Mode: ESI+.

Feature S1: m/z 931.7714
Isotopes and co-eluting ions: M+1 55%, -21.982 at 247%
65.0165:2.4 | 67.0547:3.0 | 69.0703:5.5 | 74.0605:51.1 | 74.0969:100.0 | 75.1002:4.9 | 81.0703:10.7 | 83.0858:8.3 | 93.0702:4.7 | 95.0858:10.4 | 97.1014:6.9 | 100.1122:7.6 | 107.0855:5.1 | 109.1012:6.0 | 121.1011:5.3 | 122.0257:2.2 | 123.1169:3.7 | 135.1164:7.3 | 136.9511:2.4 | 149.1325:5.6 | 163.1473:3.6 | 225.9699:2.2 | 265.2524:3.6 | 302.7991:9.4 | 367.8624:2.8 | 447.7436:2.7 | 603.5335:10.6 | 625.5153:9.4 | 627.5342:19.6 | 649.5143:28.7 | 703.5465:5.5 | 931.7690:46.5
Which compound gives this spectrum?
Composition C59H104NaO6+; not identified further. This ion alone may not settle the call. Some main peaks are unassigned, so the spectrum may be mixed. Retention time: 20.4 min. Collision energy 30.

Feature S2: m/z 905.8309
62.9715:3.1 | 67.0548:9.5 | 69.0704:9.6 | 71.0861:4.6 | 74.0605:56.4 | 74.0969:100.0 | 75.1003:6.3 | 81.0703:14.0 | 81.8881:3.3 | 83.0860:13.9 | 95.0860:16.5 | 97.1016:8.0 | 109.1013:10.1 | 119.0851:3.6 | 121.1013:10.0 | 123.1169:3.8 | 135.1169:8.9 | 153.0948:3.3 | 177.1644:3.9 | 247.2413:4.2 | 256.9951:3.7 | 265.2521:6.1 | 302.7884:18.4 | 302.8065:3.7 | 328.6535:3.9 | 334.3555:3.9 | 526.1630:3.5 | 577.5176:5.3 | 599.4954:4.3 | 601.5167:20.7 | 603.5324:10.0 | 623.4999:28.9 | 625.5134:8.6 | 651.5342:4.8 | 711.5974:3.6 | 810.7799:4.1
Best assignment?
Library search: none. Formula: undetermined. The spectrum may be mixed. Retention time: 20.4 min. Collision energy 30.

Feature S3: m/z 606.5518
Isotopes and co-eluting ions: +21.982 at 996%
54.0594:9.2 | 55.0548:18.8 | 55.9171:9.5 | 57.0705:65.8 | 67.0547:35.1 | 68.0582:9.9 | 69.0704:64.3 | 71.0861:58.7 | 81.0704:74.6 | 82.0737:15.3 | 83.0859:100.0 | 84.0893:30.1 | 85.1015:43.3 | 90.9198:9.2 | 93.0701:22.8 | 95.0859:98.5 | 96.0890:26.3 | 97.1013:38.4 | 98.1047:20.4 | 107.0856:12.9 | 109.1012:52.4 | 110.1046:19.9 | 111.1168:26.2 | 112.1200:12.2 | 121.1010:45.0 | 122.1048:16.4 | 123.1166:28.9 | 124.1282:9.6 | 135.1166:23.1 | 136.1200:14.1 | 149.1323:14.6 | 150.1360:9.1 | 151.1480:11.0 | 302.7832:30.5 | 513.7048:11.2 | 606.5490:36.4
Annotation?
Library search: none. Formula: undetermined. Retention time: 20.4 min. Collision energy 30.

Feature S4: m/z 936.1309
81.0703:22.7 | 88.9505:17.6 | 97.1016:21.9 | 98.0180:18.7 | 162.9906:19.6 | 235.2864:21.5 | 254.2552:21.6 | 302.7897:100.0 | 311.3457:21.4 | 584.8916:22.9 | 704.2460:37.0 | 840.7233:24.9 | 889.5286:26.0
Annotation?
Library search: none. Formula: undetermined. Retention time: 20.4 min. Collision energy 30.

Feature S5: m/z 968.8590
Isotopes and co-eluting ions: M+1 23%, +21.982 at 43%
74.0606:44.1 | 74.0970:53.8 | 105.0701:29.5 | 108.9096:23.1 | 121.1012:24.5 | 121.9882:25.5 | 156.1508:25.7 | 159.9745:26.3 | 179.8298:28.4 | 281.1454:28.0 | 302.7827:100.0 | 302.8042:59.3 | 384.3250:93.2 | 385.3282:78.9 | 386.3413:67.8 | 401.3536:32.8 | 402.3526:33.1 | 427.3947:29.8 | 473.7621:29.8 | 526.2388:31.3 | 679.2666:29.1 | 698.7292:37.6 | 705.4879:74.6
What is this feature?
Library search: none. Formula: undetermined. Retention time: 20.4 min. Collision energy 30.

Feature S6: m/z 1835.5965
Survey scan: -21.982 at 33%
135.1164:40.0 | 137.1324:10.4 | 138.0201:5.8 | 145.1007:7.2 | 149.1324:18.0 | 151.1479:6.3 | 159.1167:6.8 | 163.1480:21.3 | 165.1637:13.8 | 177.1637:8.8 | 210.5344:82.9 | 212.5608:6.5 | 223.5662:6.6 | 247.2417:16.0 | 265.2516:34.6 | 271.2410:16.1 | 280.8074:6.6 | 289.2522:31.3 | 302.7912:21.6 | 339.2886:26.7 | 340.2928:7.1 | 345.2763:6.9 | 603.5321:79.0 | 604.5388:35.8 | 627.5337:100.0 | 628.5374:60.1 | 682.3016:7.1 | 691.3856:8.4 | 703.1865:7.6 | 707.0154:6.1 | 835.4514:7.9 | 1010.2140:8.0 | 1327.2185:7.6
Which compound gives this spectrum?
Composition C118H212NO12+; not identified further. This ion alone may not settle the call. Some main peaks are unassigned, so the spectrum may be mixed. Retention time: 20.4 min. Collision energy 30.

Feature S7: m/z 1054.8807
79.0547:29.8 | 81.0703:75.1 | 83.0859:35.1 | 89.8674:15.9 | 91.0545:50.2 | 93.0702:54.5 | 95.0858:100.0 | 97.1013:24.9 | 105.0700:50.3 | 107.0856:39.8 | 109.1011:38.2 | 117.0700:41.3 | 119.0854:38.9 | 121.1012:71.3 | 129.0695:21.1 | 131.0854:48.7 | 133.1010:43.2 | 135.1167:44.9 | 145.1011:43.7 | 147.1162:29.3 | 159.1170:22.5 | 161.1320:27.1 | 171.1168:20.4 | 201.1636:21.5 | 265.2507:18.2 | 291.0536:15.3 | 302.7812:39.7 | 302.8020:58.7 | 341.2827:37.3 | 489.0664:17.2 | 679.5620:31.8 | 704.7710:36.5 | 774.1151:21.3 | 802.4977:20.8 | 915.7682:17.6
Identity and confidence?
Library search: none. Formula: undetermined. Retention time: 20.4 min. Collision energy 30.

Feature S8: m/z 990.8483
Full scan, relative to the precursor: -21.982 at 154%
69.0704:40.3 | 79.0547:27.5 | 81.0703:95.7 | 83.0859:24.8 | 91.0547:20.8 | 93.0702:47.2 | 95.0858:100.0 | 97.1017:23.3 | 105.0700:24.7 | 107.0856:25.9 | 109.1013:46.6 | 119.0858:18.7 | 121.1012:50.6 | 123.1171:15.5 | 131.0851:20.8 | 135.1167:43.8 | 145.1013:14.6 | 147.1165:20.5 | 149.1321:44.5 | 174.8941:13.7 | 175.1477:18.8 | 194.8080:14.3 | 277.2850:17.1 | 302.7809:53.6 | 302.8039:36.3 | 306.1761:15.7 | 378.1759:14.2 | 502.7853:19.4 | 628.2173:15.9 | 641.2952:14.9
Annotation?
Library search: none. Formula: undetermined. Retention time: 20.4 min. Collision energy 30.

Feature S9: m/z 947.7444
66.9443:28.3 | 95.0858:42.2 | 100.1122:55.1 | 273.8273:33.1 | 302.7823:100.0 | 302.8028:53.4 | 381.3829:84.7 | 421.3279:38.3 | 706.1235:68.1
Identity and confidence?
Composition C59H104KO6+; not identified further. This ion alone may not settle the call. Some main peaks are unassigned, so the spectrum may be mixed. Retention time: 20.4 min. Collision energy 30.

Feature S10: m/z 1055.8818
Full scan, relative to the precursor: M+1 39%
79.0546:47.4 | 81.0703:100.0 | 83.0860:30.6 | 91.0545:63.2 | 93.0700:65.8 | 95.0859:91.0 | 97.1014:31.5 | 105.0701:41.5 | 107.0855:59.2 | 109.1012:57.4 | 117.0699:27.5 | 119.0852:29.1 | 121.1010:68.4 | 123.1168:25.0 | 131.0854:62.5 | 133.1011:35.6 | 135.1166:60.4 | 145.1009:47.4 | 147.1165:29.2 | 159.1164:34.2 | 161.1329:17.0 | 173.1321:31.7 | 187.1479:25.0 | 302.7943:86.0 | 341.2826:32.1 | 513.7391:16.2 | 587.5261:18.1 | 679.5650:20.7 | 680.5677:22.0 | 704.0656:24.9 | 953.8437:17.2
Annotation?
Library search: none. Formula: undetermined. Retention time: 20.4 min. Collision energy 30.

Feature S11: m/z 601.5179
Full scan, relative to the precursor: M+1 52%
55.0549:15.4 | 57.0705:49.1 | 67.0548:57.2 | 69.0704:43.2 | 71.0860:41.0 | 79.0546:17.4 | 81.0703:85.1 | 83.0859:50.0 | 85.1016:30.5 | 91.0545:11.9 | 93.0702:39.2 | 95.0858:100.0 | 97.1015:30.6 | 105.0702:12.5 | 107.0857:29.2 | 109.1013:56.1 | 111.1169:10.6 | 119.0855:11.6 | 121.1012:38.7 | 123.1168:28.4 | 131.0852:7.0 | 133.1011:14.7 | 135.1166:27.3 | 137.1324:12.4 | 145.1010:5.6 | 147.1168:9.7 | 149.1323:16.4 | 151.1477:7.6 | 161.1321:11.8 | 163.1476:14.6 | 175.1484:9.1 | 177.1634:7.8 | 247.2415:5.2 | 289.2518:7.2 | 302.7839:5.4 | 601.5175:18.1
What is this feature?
C39H69O4+; most likely C39H70O5 as [M+H-H2O]+. No structure assigned. Class: Glycerolipids. Confidence 0.89. Retention time: 20.4 min. Collision energy 30.
Peaks: m/z 55.0549 C4H7+; m/z 57.0705 C4H9+; m/z 67.0548 C5H7+; m/z 69.0704 C5H9+; m/z 71.0860 C5H11+; m/z 79.0546 C6H7+; m/z 81.0703 C6H9+; m/z 83.0859 C6H11+; m/z 85.1016 C6H13+; m/z 91.0545 C7H7+; m/z 93.0702 C7H9+; m/z 95.0858 C7H11+; m/z 97.1015 C7H13+; m/z 105.0702 C8H9+; m/z 107.0857 C8H11+; m/z 109.1013 C8H13+; m/z 111.1169 C8H15+; m/z 119.0855 C9H11+; m/z 121.1012 C9H13+; m/z 123.1168 C9H15+; m/z 131.0852 C10H11+; m/z 133.1011 C10H13+; m/z 135.1166 C10H15+; m/z 137.1324 C10H17+; m/z 145.1010 C11H13+; m/z 147.1168 C11H15+; m/z 149.1323 C11H17+; m/z 151.1477 C11H19+; m/z 161.1321 C12H17+; m/z 163.1476 C12H19+; m/z 175.1484 C13H19+; m/z 177.1634 C13H21+; m/z 601.5175 C39H69O4+ precursor

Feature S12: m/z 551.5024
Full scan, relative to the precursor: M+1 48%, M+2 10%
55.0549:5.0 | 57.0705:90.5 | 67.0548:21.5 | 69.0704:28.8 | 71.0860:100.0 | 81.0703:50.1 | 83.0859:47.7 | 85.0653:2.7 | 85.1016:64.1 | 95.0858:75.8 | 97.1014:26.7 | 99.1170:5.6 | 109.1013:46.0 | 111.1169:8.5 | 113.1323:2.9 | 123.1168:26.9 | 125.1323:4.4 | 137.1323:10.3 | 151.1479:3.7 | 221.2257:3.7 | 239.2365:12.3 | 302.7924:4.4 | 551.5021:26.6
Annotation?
Best ion formula, uncertain: C35H67O4+. Retention time: 20.4 min. Collision energy 30.
Peaks: m/z 55.0549 C4H7+; m/z 57.0705 C4H9+; m/z 67.0548 C5H7+; m/z 69.0704 C5H9+; m/z 71.0860 C5H11+; m/z 81.0703 C6H9+; m/z 83.0859 C6H11+; m/z 85.1016 C6H13+; m/z 95.0858 C7H11+; m/z 97.1014 C7H13+; m/z 99.1170 C7H15+; m/z 109.1013 C8H13+; m/z 111.1169 C8H15+; m/z 123.1168 C9H15+; m/z 125.1323 C9H17+; m/z 137.1323 C10H17+; m/z 239.2365 C16H31O+; m/z 551.5021 C35H67O4+ precursor

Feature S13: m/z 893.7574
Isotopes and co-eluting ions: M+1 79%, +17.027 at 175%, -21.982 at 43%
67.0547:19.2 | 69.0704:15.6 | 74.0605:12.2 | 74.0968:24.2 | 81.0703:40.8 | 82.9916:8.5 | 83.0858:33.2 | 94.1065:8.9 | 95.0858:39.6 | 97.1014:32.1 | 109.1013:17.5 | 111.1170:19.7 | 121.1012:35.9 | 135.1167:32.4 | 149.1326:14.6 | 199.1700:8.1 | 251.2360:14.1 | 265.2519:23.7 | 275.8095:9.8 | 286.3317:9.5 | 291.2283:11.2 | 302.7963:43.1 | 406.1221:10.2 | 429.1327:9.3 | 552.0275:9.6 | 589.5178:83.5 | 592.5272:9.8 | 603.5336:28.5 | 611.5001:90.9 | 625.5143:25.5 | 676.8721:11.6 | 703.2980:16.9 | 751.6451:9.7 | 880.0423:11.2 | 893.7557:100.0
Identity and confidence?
Composition C56H102NaO6+; not identified further. Class: Glycerolipids. Confidence 0.97. Retention time: 20.4 min. Collision energy 30.
Peaks: m/z 67.0547 C5H7+; m/z 69.0704 C5H9+; m/z 81.0703 C6H9+; m/z 83.0858 C6H11+; m/z 95.0858 C7H11+; m/z 97.1014 C7H13+; m/z 109.1013 C8H13+; m/z 111.1170 C8H15+; m/z 121.1012 C9H13+; m/z 135.1167 C10H15+; m/z 149.1326 C11H17+; m/z 199.1700 C12H23O2+; m/z 251.2360 C15H32NaO+; m/z 589.5178 C36H70NaO4+; m/z 603.5336 C37H72NaO4+; m/z 893.7557 C56H102NaO6+ precursor

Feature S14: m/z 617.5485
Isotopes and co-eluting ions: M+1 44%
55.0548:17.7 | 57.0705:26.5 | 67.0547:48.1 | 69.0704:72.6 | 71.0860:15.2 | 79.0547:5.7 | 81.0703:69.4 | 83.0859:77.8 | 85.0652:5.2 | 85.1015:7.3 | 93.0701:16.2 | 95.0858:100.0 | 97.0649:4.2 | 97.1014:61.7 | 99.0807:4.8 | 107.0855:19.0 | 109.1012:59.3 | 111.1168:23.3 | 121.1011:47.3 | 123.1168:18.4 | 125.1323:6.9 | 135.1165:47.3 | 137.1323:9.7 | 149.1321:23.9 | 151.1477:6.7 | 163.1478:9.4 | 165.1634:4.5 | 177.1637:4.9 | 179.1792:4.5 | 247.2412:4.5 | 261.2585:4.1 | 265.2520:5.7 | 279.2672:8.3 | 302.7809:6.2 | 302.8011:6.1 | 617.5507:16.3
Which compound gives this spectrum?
Best ion formula, uncertain: C40H73O4+. Retention time: 20.4 min. Collision energy 30.
Peaks: m/z 55.0548 C4H7+; m/z 57.0705 C4H9+; m/z 67.0547 C5H7+; m/z 69.0704 C5H9+; m/z 71.0860 C5H11+; m/z 79.0547 C6H7+; m/z 81.0703 C6H9+; m/z 83.0859 C6H11+; m/z 85.0652 C5H9O+; m/z 85.1015 C6H13+; m/z 93.0701 C7H9+; m/z 95.0858 C7H11+; m/z 97.0649 C6H9O+; m/z 97.1014 C7H13+; m/z 99.0807 C6H11O+; m/z 107.0855 C8H11+; m/z 109.1012 C8H13+; m/z 111.1168 C8H15+; m/z 121.1011 C9H13+; m/z 123.1168 C9H15+; m/z 125.1323 C9H17+; m/z 135.1165 C10H15+; m/z 137.1323 C10H17+; m/z 149.1321 C11H17+; m/z 151.1477 C11H19+; m/z 163.1478 C12H19+; m/z 165.1634 C12H21+; m/z 177.1637 C13H21+; m/z 179.1792 C13H23+; m/z 261.2585 C19H33+; m/z 617.5507 C40H73O4+ precursor

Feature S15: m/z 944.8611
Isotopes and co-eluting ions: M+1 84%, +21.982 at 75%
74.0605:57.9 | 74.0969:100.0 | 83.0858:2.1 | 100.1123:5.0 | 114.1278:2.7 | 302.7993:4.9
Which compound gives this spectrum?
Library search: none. Formula: undetermined. Retention time: 20.5 min. Collision energy 30.

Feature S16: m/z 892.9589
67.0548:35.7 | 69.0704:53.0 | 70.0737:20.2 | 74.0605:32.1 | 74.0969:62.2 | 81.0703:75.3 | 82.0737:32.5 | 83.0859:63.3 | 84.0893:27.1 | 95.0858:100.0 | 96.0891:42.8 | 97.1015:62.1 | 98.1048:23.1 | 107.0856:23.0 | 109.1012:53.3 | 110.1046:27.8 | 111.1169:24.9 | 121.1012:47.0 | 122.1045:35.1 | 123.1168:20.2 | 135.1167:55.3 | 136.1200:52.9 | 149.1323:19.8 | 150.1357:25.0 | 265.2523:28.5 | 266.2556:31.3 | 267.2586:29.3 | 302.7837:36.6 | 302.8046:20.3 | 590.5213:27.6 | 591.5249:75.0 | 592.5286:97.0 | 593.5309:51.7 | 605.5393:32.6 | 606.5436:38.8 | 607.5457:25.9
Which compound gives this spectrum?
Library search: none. Formula: undetermined. The spectrum may be mixed. Retention time: 20.5 min. Collision energy 30.

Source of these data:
Mass spectrometer: Thermo Q Exactive HF-X Orbitrap
Run type: pooled QC
Method: data-dependent MS2, positive mode
Run details: material: Hep3B Cells; chromatography: Reversed phase; Thermo Accucore C30 (150 x 2.1mm,2.6um)
Dataset: Hep3B PNPLA3 wild type and PNPLA3(I148M) lipidomics
